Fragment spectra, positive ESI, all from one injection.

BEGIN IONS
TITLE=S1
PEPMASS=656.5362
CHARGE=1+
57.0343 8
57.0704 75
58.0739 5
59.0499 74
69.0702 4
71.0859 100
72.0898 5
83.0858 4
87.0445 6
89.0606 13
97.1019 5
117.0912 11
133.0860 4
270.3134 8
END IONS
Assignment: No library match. Candidate ion formulas, none certain: C38H75NO5P+ (84% of fragment height). Fragments with one fitting formula: 117.0912 C6H13O2+, 89.0606 C4H9O2+, 87.0445 C4H7O2+, 71.0859 C5H11+, 59.0499 C3H7O+, 57.0704 C4H9+, 57.0343 C3H5O+.

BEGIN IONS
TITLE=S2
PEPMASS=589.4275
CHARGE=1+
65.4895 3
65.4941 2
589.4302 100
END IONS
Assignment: Best ion formula, uncertain: C30H62NaO9+. Another ion of the same compound would help confirm this.

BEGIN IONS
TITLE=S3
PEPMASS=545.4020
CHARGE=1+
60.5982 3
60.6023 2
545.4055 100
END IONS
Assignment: Ion formula C28H58NaO8+; adduct and structure open. Another ion of the same compound would help confirm this.

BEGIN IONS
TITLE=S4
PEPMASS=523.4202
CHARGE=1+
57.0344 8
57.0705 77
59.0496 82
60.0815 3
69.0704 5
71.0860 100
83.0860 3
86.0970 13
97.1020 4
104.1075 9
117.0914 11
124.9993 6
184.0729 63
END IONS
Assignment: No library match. No confident formula. Fragments with one fitting formula: 117.0914 C6H13O2+, 104.1075 C5H14NO+, 86.0970 C5H12N+, 71.0860 C5H11+, 59.0496 C3H7O+, 57.0705 C4H9+.

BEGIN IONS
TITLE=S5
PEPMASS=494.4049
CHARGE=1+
57.0340 7 C3H5O+
57.0705 69 C4H9+
59.0496 56 C3H7O+
69.0704 7 C5H9+
71.0860 100 C5H11+
86.0969 6
97.0650 4 C6H9O+
97.1019 4 C7H13+
99.0803 4 C6H11O+
104.1077 7
113.1334 5 C8H17+
115.0751 13 C6H11O2+
117.0915 11 C6H13O2+
184.0730 5
END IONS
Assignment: Ion C26H56NO7+, likely [M+NH4]+ of C26H52O7; structure open.

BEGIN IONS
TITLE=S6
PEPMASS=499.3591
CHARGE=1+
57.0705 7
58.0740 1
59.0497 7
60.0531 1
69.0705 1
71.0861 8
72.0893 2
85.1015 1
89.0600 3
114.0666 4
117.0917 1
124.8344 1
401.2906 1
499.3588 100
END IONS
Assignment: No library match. No confident formula. Fragments with one fitting formula: 117.0917 C6H13O2+, 114.0666 C4H8N3O+, 89.0600 C4H9O2+, 85.1015 C6H13+, 71.0861 C5H11+, 69.0705 C5H9+, 59.0497 C3H7O+, 57.0705 C4H9+.

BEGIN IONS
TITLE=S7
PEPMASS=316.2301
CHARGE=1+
55.0549 34 C4H7+
58.9956 30 C2H3S+
67.0550 32 C5H7+
69.0704 62 C5H9+
76.0221 33 C2H6NS+
81.0705 54 C6H9+
83.0859 42 C6H11+
87.0265 52 C4H7S+
95.0859 57 C7H11+
97.1011 28 C7H13+
109.1017 28 C8H13+
212.2362 100
270.2240 53
316.2303 61 precursor
END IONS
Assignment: Ion C17H34NO2S+, likely [M+H]+ of C17H33NO2S; structure open. Likely class: Carboxylic acids and derivatives.
Candidates for C17H33NO2S [M+H]+, with the chance of each: 2-tridecyl-1,3-thiazolidine-4-carboxylic acid, CCCCCCCCCCCCCC1NC(C(=O)O)CS1 42%; none of these 58%

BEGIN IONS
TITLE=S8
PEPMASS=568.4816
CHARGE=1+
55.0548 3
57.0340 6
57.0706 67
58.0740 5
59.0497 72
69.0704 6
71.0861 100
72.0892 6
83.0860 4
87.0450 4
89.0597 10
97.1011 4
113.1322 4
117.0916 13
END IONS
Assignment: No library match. Candidate ion formulas, none certain: C36H62N3O2+ (76% of fragment height). Fragments with one fitting formula: 117.0916 C6H13O2+, 89.0597 C4H9O2+, 71.0861 C5H11+, 69.0704 C5H9+, 59.0497 C3H7O+, 57.0706 C4H9+, 57.0340 C3H5O+.

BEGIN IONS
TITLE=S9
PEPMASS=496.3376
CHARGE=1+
57.0343 8 C3H5O+
57.0704 73 C4H9+
59.0500 81 C3H7O+
69.0702 4 C5H9+
71.0859 100 C5H11+
83.0856 3
89.0605 10
97.1018 5 C7H13+
104.1071 5 C5H14NO+
113.1330 5 C8H17+
117.0912 16 C6H13O2+
133.0857 4
184.0723 7
END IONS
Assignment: Best ion formula, uncertain: C24H51NO7P+. Likely class: Glycerophospholipids.

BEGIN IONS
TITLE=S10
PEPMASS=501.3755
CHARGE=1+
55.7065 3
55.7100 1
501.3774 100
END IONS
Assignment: Ion formula C26H54NaO7+; adduct and structure open. Another ion of the same compound would help confirm this.

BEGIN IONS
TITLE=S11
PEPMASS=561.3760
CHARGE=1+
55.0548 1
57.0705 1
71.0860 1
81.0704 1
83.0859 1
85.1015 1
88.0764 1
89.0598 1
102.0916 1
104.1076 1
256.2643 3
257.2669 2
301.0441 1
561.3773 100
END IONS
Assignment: Best ion formula, uncertain: C28H58KO8+. Another ion of the same compound would help confirm this.

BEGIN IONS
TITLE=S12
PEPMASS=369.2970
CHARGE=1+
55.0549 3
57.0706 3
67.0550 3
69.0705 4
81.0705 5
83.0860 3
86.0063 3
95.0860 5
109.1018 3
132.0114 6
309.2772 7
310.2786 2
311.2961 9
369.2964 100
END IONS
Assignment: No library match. No confident formula. Precursor loses C2H4O2 to 309.2772. Fragments with one fitting formula: 109.1018 C8H13+, 95.0860 C7H11+, 83.0860 C6H11+, 81.0705 C6H9+, 69.0705 C5H9+, 67.0550 C5H7+, 57.0706 C4H9+, 55.0549 C4H7+.

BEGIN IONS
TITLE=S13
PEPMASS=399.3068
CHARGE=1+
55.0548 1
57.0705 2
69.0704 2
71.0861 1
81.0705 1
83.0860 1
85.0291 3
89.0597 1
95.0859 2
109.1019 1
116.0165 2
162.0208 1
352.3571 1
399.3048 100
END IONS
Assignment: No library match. No confident formula. Fragments with one fitting formula: 109.1019 C8H13+, 95.0859 C7H11+, 89.0597 C4H9O2+, 85.0291 C4H5O2+, 83.0860 C6H11+, 81.0705 C6H9+, 71.0861 C5H11+, 69.0704 C5H9+, 57.0705 C4H9+, 55.0548 C4H7+.

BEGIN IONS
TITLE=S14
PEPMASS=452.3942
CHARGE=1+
57.0705 34 C4H9+
59.0496 6 C3H7O+
69.0703 4 C5H9+
71.0860 34 C5H11+
73.0657 3
83.0860 4 C6H11+
85.1015 20 C6H13+
89.0598 100
133.0858 37
151.0957 3
177.1132 4
239.1467 5
END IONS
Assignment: Tentatively CCCCCCCCCCCCCCOCCOCCOCCOCCOCCO or a related isomer (C24H50O6, [M+NH4]+). Likely class: Organooxygen compounds.
Candidates for C24H50O6 [M+NH4]+, with the chance of each: CCCCCCCCCCCCCCOCCOCCOCCOCCOCCO 54%; none of these 46%

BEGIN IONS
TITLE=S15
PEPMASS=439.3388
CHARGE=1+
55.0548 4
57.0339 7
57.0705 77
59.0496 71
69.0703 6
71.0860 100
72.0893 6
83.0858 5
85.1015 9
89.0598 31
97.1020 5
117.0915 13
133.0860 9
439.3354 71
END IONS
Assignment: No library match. No confident formula. Fragments with one fitting formula: 117.0915 C6H13O2+, 89.0598 C4H9O2+, 85.1015 C6H13+, 71.0860 C5H11+, 69.0703 C5H9+, 59.0496 C3H7O+, 57.0705 C4H9+, 57.0339 C3H5O+.

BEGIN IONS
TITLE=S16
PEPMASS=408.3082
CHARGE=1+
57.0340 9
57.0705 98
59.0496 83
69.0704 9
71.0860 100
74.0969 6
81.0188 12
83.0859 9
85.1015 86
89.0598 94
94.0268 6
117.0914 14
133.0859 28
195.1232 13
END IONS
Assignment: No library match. No confident formula. Fragments with one fitting formula: 117.0914 C6H13O2+, 89.0598 C4H9O2+, 85.1015 C6H13+, 83.0859 C6H11+, 74.0969 C4H12N+, 71.0860 C5H11+, 69.0704 C5H9+, 59.0496 C3H7O+, 57.0705 C4H9+, 57.0340 C3H5O+.

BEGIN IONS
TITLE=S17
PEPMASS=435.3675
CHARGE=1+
57.0705 48 C4H9+
59.0496 10 C3H7O+
69.0704 7 C5H9+
71.0860 46 C5H11+
73.0656 5 C4H9O+
83.0858 6 C6H11+
85.1015 29 C6H13+
87.0445 4 C4H7O2+
89.0598 100
97.1018 5 C7H13+
133.0859 25
154.1232 5
407.3810 5
419.0024 8
END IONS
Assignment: Tentatively CCCCCCCCCCCCCCOCCOCCOCCOCCOCCO or a related isomer (C24H50O6, [M+H]+). Likely class: Organooxygen compounds.
Candidates for C24H50O6 [M+H]+, with the chance of each: CCCCCCCCCCCCCCOCCOCCOCCOCCOCCO 52%; none of these 48%

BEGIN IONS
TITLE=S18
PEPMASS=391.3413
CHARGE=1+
55.0547 4
57.0340 9 C3H5O+
57.0705 100 C4H9+
59.0496 91 C3H7O+
69.0703 8 C5H9+
71.0860 90 C5H11+
83.0860 6 C6H11+
85.1015 77 C6H13+
89.0597 33
97.1019 4 C7H13+
99.1173 5 C7H15+
117.0914 9 C6H13O2+
133.0859 7
END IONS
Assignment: Tentatively CCCCCCCCCCOCC(C)OCC(C)OCC(C)OCC(C)O or a related isomer (C22H46O5, [M+H]+). Likely class: Organooxygen compounds.
Candidates for C22H46O5 [M+H]+, with the chance of each: CCCCCCCCCCOCC(C)OCC(C)OCC(C)OCC(C)O 53%; 2-[2-[2-(2-decoxypropoxy)propoxy]propoxy]propan-1-ol, CCCCCCCCCCOC(C)COC(C)COC(C)COC(C)CO 11%; none of these 36%

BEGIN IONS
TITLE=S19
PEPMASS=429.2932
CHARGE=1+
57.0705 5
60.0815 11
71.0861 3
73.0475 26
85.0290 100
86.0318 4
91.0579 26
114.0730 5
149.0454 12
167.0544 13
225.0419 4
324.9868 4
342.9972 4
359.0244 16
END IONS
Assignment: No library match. No confident formula. Fragments with one fitting formula: 149.0454 C5H9O5+, 85.0290 C4H5O2+, 60.0815 C3H10N+, 57.0705 C4H9+.

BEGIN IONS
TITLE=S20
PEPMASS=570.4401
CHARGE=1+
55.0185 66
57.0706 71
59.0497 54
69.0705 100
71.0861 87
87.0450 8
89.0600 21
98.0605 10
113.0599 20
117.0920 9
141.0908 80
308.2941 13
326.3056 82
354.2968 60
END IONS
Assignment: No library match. No confident formula. Fragments with one fitting formula: 117.0920 C6H13O2+, 113.0599 C6H9O2+, 98.0605 C5H8NO+, 89.0600 C4H9O2+, 87.0450 C4H7O2+, 71.0861 C5H11+, 69.0705 C5H9+, 59.0497 C3H7O+, 57.0706 C4H9+, 55.0185 C3H3O+.

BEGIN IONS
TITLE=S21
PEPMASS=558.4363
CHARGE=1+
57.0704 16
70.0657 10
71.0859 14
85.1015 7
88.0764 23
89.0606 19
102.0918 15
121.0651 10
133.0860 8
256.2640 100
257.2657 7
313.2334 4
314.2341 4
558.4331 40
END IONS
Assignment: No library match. Candidate ion formulas, none certain: C31H60NO7+ (89% of fragment height). If C31H60NO7+: peaks explained: 314.2341 C17H32NO4+, 256.2640 C16H34NO+, 121.0651 C8H9O+, 102.0918 C5H12NO+, 88.0764 C4H10NO+, 85.1015 C6H13+, 71.0859 C5H11+, 70.0657 C4H8N+, 57.0704 C4H9+.

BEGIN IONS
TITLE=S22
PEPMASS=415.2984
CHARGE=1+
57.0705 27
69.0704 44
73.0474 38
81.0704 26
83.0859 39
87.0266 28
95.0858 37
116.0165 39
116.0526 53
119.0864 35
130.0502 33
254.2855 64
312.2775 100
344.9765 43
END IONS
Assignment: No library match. No confident formula. Fragments with one fitting formula: 130.0502 C5H8NO3+, 119.0864 C9H11+, 95.0858 C7H11+, 83.0859 C6H11+, 81.0704 C6H9+, 69.0704 C5H9+, 57.0705 C4H9+.

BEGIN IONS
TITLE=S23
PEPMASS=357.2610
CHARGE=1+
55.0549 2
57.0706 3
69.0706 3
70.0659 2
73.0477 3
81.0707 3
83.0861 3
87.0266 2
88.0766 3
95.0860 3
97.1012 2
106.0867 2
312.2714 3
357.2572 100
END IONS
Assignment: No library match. No confident formula. Fragments with one fitting formula: 106.0867 C4H12NO2+, 97.1012 C7H13+, 95.0860 C7H11+, 88.0766 C4H10NO+, 83.0861 C6H11+, 81.0707 C6H9+, 70.0659 C4H8N+, 69.0706 C5H9+, 57.0706 C4H9+, 55.0549 C4H7+.

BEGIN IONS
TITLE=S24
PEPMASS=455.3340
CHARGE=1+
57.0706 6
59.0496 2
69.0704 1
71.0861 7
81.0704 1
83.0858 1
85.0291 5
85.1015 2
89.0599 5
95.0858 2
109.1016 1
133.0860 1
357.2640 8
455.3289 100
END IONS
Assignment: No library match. Candidate ion formulas, none certain: C24H48NaO6+ (91% of fragment height). Fragments with one fitting formula: 109.1016 C8H13+, 95.0858 C7H11+, 89.0599 C4H9O2+, 85.1015 C6H13+, 85.0291 C4H5O2+, 83.0858 C6H11+, 81.0704 C6H9+, 71.0861 C5H11+, 69.0704 C5H9+, 59.0496 C3H7O+, 57.0706 C4H9+.

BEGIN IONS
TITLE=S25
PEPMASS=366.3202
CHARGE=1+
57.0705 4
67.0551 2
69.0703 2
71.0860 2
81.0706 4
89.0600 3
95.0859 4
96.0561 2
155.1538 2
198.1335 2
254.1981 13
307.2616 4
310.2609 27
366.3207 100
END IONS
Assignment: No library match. No confident formula. Fragments with one fitting formula: 96.0561 C4H6N3+, 95.0859 C7H11+, 89.0600 C4H9O2+, 81.0706 C6H9+, 71.0860 C5H11+, 69.0703 C5H9+, 67.0551 C5H7+, 57.0705 C4H9+.

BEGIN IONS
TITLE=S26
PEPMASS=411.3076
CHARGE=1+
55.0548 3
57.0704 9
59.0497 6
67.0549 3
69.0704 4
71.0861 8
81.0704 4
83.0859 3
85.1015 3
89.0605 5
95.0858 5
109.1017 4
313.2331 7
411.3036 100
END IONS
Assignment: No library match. No confident formula. Fragments with one fitting formula: 109.1017 C8H13+, 95.0858 C7H11+, 89.0605 C4H9O2+, 85.1015 C6H13+, 83.0859 C6H11+, 81.0704 C6H9+, 71.0861 C5H11+, 69.0704 C5H9+, 67.0549 C5H7+, 59.0497 C3H7O+, 57.0704 C4H9+, 55.0548 C4H7+.

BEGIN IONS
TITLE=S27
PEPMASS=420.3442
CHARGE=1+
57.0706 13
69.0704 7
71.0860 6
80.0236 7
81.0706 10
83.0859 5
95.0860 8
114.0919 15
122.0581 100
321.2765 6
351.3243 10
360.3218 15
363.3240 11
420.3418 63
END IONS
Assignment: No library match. No confident formula. Fragments with one fitting formula: 114.0919 C6H12NO+, 95.0860 C7H11+, 83.0859 C6H11+, 81.0706 C6H9+, 71.0860 C5H11+, 69.0704 C5H9+, 57.0706 C4H9+.

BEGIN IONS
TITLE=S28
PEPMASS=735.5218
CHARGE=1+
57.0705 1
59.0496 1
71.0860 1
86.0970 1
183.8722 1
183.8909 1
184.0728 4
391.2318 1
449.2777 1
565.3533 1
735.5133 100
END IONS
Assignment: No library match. No confident formula. Fragments with one fitting formula: 86.0970 C5H12N+, 71.0860 C5H11+, 59.0496 C3H7O+, 57.0705 C4H9+.

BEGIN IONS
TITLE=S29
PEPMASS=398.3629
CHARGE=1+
57.0706 21 C4H9+
60.0451 10 C2H6NO+
69.0705 8 C5H9+
70.0658 24 C4H8N+
71.0494 17 C4H7O+
71.0861 15 C5H11+
85.1015 10 C6H13+
100.0758 21 C5H10NO+
114.0917 100 C6H12NO+
280.2974 44
296.3286 25
298.3099 9
338.3405 22
352.3575 25
END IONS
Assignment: Ion C24H48NO3+, likely [M+H]+ of C24H47NO3; structure open. Likely class: Carboxylic acids and derivatives.

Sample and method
Species named by the depositors: Rattus norvegicus
Acquired on: Thermo Q Exactive HF-X Orbitrap
Sample: method: positive ion mode, reversed phase HSS T3; chromatography: Reversed phase; ACQUITY UPLC HSS T3 (100 x 2.1mm,1.8um); material: Rat H9C2 cell line
Title: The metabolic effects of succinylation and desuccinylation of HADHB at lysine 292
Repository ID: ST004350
